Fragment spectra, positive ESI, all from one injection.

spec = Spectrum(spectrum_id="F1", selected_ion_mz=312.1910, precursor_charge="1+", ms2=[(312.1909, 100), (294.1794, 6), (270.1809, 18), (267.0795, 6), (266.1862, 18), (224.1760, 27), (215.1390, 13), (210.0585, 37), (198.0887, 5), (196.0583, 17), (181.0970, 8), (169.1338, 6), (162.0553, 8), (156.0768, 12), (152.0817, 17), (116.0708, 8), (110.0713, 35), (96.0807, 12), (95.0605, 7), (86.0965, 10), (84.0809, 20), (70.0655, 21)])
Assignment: Ion formula probably C15H26N3O4+. Retention time: 1.6 min.
Peak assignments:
  312.1909: precursor
  270.1809: C13H24N3O3+ loss of C2H2O
  266.1862: C14H24N3O2+ loss of CH2O2
  224.1760: C12H22N3O+ loss of C3H4O3
  215.1390: C10H19N2O3+ loss of C5H7NO
  198.0887: C10H14O4+•
  181.0970: C9H13N2O2+
  169.1338: C9H17N2O+
  162.0553: C9H8NO2+
  156.0768: C6H10N3O2+
  152.0817: C7H10N3O+
  116.0708: C5H10NO2+
  110.0713: C5H8N3+
  96.0807: C6H10N+
  95.0605: C5H7N2+
  86.0965: C5H12N+
  84.0809: C5H10N+
  70.0655: C4H8N+

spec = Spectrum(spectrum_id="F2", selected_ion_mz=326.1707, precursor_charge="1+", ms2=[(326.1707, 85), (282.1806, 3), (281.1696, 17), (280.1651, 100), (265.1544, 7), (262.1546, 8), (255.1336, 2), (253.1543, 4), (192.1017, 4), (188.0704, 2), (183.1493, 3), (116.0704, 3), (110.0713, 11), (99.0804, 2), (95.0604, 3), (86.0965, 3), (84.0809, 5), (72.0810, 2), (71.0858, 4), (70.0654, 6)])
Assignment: Likely formula C15H23N3O5 ([M+H]+, ion C15H24N3O5+). Retention time: 1.7 min.
Candidates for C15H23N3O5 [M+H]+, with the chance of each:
  O=C(O)CCCCCCCC(=O)NC(Cc1cnc[nH]1)C(=O)O (in silico), p=20%
  something else, p=80%
Peak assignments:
  326.1707: precursor
  280.1651: C14H22N3O3+ loss of CH2O2
  265.1544: C14H21N2O3+ loss of CH3NO2
  262.1546: C14H20N3O2+ loss of CH2O2 + H2O
  110.0713: C5H8N3+
  84.0809: C5H10N+
  70.0654: C4H8N+

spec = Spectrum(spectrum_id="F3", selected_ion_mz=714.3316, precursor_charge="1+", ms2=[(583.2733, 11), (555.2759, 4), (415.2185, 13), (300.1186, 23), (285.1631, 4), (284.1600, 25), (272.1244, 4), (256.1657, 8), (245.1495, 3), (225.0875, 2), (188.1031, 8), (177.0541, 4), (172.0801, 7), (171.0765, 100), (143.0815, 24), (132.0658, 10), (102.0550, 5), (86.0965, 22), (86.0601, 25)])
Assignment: By mass alone: 171.0765 C7H11N2O3+, 143.0815 C6H11N2O2+, 132.0658 C5H10NO3+, 102.0550 C4H8NO2+, 86.0965 C5H12N+, 86.0601 C4H8NO+. Retention time: 1.7 min.

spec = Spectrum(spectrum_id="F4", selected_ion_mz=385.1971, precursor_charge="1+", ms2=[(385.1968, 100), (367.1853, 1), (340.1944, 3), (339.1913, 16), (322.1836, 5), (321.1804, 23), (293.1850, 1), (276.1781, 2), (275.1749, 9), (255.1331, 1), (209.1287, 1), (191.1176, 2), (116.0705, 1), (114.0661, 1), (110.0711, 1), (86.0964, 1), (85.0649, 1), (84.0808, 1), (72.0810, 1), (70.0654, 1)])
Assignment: Precursor loses CH2O2 to 339.1913, CH2O2 + H2O to 321.1804. Tentative formulas, best first: C18H29N2O7+ 0.84. If right, neutral C18H28N2O7, [M+H]+. Assuming C18H29N2O7+: assigned ions: 339.1913 C17H27N2O5+, 321.1804 C17H25N2O4+, 275.1749 C16H23N2O2+, 255.1331 C12H19N2O4+, 191.1176 C11H15N2O+, 86.0964 C5H12N+, 84.0808 C5H10N+, 70.0654 C4H8N+. Retention time: 1.7 min.

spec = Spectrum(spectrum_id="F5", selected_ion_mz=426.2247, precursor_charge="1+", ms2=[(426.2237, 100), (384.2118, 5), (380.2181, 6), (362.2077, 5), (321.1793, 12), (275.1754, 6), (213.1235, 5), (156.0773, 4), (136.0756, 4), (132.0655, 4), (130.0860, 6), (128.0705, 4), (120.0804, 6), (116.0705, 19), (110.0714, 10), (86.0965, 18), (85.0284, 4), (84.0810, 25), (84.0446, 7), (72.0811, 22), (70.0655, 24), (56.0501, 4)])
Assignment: Likely formula C20H31N3O7 ([M+H]+, ion C20H32N3O7+). Retention time: 1.7 min.
Peak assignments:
  426.2237: precursor
  384.2118: C18H30N3O6+ loss of C2H2O
  380.2181: C19H30N3O5+ loss of CH2O2
  362.2077: C19H28N3O4+ loss of CH2O2 + H2O
  321.1793: C17H25N2O4+
  275.1754: C16H23N2O2+
  213.1235: C10H17N2O3+
  156.0773: C6H10N3O2+
  136.0756: C8H10NO+
  132.0655: C5H10NO3+
  130.0860: C6H12NO2+
  128.0705: C6H10NO2+
  120.0804: C8H10N+
  116.0705: C5H10NO2+
  110.0714: C5H8N3+
  86.0965: C5H12N+
  85.0284: C4H5O2+
  84.0810: C5H10N+
  84.0446: C4H6NO+
  72.0811: C4H10N+
  70.0655: C4H8N+
  56.0501: C3H6N+

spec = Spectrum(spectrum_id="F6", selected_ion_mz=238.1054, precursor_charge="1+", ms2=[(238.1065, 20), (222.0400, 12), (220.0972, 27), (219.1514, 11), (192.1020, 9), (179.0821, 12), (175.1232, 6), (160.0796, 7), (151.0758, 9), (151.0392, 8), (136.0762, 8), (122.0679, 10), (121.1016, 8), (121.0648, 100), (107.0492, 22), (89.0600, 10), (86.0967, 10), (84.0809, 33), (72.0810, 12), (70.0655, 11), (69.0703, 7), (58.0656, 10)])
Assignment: By mass alone: 89.0600 C4H9O2+, 86.0967 C5H12N+, 84.0809 C5H10N+, 72.0810 C4H10N+, 70.0655 C4H8N+, 69.0703 C5H9+, 58.0656 C3H8N+. Retention time: 1.7 min.

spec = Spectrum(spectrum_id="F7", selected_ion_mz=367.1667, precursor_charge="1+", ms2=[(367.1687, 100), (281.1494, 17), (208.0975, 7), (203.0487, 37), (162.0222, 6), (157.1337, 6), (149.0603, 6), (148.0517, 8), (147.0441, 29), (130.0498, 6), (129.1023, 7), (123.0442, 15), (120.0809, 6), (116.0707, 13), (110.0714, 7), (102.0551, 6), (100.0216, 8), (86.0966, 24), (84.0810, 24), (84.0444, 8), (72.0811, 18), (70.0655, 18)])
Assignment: By mass alone: 157.1337 C8H17N2O+, 130.0498 C5H8NO3+, 120.0809 C8H10N+, 116.0707 C5H10NO2+, 102.0551 C4H8NO2+, 86.0966 C5H12N+, 84.0810 C5H10N+, 84.0444 C4H6NO+, 72.0811 C4H10N+, 70.0655 C4H8N+. Tentative formulas, best first: C21H23N2O4+ 0.12. Retention time: 1.7 min.

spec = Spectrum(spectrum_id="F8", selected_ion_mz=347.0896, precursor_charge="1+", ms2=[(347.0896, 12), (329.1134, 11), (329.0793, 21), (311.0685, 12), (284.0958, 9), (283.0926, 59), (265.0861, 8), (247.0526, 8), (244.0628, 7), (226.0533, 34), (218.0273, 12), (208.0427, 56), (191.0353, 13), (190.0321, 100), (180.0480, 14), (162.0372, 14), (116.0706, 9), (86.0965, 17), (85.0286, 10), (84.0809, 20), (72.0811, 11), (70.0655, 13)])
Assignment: Likely formula C13H18N2O7S ([M+H]+, ion C13H19N2O7S+). Retention time: 1.8 min.
Peak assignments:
  347.0896: precursor
  329.0793: C13H17N2O6S+ loss of H2O
  311.0685: C13H15N2O5S+ loss of 2 H2O
  283.0926: C12H15N2O6+ loss of CH4OS
  265.0861: C9H17N2O5S+ loss of C4H2O2
  247.0526: C12H11N2O2S+
  244.0628: C10H14NO4S+
  226.0533: C10H12NO3S+
  218.0273: C11H8NO2S+
  208.0427: C10H10NO2S+
  190.0321: C10H8NOS+
  180.0480: C9H10NOS+
  162.0372: C9H8NS+
  116.0706: C5H10NO2+
  86.0965: C5H12N+
  85.0286: C4H5O2+
  84.0809: C5H10N+
  72.0811: C4H10N+
  70.0655: C4H8N+

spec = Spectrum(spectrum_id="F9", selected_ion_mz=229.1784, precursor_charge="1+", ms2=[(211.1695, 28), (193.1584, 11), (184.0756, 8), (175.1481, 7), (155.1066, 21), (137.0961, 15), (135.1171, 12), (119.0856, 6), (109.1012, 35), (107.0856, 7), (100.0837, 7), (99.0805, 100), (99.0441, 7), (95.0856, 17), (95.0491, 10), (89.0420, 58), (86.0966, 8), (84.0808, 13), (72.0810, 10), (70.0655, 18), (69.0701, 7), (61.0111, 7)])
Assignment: Precursor loses 2 H2O to 193.1584. By mass alone: 109.1012 C8H13+, 95.0856 C7H11+, 69.0701 C5H9+. Retention time: 1.8 min.

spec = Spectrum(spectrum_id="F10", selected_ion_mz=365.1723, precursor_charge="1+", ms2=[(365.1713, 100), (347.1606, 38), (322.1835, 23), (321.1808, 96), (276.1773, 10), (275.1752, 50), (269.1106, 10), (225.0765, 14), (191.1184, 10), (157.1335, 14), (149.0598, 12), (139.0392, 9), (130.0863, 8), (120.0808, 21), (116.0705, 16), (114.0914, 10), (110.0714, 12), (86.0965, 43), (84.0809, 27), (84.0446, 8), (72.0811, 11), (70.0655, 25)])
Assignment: Precursor loses H2O to 347.1606. By mass alone: 139.0392 C7H7O3+, 120.0808 C8H10N+, 116.0705 C5H10NO2+, 86.0965 C5H12N+, 84.0809 C5H10N+, 84.0446 C4H6NO+, 72.0811 C4H10N+, 70.0655 C4H8N+. Tentative formulas, best first: C18H25N2O6+ 0.25. Retention time: 1.8 min.

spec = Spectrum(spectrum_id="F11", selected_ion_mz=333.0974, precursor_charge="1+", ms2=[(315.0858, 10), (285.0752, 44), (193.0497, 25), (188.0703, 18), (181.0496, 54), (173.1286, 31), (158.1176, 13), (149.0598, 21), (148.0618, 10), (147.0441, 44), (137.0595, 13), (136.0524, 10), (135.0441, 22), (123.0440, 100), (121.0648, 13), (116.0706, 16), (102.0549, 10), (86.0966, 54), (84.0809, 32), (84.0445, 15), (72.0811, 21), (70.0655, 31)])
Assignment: Precursor loses H2O to 315.0858. By mass alone: 116.0706 C5H10NO2+, 102.0549 C4H8NO2+, 86.0966 C5H12N+, 84.0809 C5H10N+, 84.0445 C4H6NO+, 72.0811 C4H10N+, 70.0655 C4H8N+. Retention time: 1.8 min.

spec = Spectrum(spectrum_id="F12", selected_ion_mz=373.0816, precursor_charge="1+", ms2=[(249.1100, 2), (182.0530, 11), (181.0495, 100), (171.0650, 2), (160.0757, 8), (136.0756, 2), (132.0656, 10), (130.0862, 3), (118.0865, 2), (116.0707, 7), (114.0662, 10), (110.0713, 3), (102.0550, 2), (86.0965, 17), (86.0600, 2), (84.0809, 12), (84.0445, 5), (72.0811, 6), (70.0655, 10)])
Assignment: Likely metal adduct ion. Retention time: 1.8 min.

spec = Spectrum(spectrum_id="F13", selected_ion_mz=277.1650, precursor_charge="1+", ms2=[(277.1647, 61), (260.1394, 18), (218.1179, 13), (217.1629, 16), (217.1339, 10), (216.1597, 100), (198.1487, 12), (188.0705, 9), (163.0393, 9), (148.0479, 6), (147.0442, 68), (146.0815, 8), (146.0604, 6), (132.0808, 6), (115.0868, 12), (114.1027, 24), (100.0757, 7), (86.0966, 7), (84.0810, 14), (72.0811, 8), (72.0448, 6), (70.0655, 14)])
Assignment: Composition C14H21N4O2+; not identified further. Class: Cinnamic acids and derivatives. Retention time: 1.8 min.
Peak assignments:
  277.1647: precursor
  260.1394: C14H18N3O2+ loss of NH3
  218.1179: C13H16NO2+ loss of CH5N3
  217.1339: C13H17N2O+ loss of CH4N2O
  188.0705: C11H10NO2+ loss of C3H11N3
  147.0442: C9H7O2+
  146.0604: C9H8NO+
  132.0808: C9H10N+
  115.0868: C5H11N2O+
  114.1027: C5H12N3+
  100.0757: C5H10NO+
  86.0966: C5H12N+
  84.0810: C5H10N+
  72.0811: C4H10N+
  72.0448: C3H6NO+
  70.0655: C4H8N+

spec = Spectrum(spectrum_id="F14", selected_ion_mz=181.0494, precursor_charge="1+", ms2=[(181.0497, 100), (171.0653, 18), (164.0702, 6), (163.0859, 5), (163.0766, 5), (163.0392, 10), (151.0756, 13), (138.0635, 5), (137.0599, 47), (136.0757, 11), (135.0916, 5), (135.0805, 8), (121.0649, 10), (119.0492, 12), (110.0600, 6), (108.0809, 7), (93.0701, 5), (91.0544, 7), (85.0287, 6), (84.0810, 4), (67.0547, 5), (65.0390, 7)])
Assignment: Tentatively Syringic acid, COc1cc(C(=O)O)cc(OC)c1O or a related isomer (C9H10O5, [M+H-H2O]+). Retention time: 1.8 min.
Candidates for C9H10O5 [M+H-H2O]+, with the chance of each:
  Syringic acid, COc1cc(C(=O)O)cc(OC)c1O, p=49%
  something else, p=51%
Peak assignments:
  181.0497: precursor
  163.0392: C9H7O3+ loss of H2O
  137.0599: C8H9O2+ loss of CO2
  119.0492: C8H7O+ loss of CH2O3
  93.0701: C7H9+ loss of C2O4
  91.0544: C7H7+ loss of C2H2O4
  85.0287: C4H5O2+ loss of C5H4O2
  67.0547: C5H7+
  65.0390: C5H5+

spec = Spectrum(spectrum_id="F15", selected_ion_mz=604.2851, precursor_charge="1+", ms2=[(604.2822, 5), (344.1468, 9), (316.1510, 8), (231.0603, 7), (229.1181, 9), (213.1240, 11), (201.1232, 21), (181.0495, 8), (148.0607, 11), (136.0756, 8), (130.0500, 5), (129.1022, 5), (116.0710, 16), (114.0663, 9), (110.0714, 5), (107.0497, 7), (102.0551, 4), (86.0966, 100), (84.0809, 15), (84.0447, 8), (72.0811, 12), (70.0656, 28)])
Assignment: By mass alone: 116.0710 C5H10NO2+, 107.0497 C7H7O+, 86.0966 C5H12N+, 84.0809 C5H10N+, 84.0447 C4H6NO+, 72.0811 C4H10N+, 70.0656 C4H8N+. Retention time: 1.8 min.

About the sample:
Sample origin: Mus musculus
Acquired on: Q Exactive
Preparation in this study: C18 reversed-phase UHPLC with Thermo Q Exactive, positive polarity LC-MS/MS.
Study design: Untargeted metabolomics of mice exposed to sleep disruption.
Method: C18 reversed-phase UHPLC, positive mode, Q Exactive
Strain: C57BL/6N
Treatment: sleep disruption (group not specified)
Data set: ONR MouseStudy
